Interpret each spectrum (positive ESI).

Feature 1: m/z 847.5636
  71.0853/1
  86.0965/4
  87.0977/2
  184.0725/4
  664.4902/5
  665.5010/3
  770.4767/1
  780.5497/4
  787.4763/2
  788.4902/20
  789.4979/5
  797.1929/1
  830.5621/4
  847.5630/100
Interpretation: Losses from the precursor: C3H9N to 788.4902. Fragments with one fitting formula: 86.0965 C5H12N+, 71.0853 C5H11+. Formula: undetermined. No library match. RT = 765 s

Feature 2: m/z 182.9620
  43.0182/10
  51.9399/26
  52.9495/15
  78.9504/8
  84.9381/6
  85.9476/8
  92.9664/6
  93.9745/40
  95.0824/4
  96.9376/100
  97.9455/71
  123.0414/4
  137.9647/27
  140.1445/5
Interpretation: Likely inorganic or metal-containing ion. RT = 769 s

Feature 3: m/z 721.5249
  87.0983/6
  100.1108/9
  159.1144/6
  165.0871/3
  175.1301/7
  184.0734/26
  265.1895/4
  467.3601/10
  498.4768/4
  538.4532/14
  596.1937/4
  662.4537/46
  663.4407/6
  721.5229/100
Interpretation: Probably SM 34:3;O2, C39H75N2O6P, as [M+Na]+. RT = 769 s.
Peak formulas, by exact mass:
  100.1108 C6H14N+
  662.4537 C36H66NNaO6P+ (C3H9N lost)
  721.5229 precursor

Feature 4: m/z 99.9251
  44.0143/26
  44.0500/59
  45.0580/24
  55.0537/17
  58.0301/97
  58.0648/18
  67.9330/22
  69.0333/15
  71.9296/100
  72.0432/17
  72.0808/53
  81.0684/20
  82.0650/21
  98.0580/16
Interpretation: Losses from the precursor: CO to 71.9296. Formula: undetermined. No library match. RT = 770 s

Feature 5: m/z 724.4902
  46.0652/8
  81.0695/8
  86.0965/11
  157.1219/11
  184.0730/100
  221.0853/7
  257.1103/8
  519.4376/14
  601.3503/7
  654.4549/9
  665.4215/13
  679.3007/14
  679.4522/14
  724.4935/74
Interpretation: Likely formula C40H70NO8P ([M+H]+, ion C40H71NO8P+). Likely class: Glycerophospholipids. RT = 771 s.
Peak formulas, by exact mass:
  46.0652 C2H8N+
  81.0695 C6H9+
  86.0965 C5H12N+
  157.1219 C9H17O2+
  184.0730 C5H15NO4P+
  519.4376 C33H59O4+
  665.4215 C37H62O8P+ (C3H9N lost)
  679.4522 C38H66NO7P+•
  724.4935 precursor

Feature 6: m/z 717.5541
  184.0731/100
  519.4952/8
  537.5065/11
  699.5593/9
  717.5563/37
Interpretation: Likely formula C39H77N2O7P ([M+H]+, ion C39H78N2O7P+). RT = 771 s.
Peak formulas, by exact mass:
  184.0731 C5H15NO4P+
  519.4952 C38H63+
  717.5563 precursor

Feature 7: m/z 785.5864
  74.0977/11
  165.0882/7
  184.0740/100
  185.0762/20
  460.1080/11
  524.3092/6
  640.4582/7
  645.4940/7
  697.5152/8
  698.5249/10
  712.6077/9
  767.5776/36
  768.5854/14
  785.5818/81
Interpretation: Losses from the precursor: H2O to 767.5776. Formula: undetermined. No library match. RT = 774 s

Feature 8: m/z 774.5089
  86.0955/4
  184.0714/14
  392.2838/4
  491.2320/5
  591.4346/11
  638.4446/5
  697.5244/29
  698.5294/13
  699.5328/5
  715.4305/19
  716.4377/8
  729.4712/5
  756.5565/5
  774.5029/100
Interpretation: Losses from the precursor: C3H9N to 715.4305. Fragments with one fitting formula: 86.0955 C5H12N+. Formula: undetermined. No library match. RT = 775 s

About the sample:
Organism or sample type: Homo sapiens
Acquired on: 6545 Q-TOF LC/MS
Study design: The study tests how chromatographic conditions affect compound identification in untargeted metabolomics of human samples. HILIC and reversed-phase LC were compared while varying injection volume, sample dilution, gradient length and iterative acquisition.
Method: reversed-phase LC
Dose: 5 uL injection
Dataset: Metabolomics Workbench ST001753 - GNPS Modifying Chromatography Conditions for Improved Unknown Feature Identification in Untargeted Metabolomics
Tags: GNPS
MassIVE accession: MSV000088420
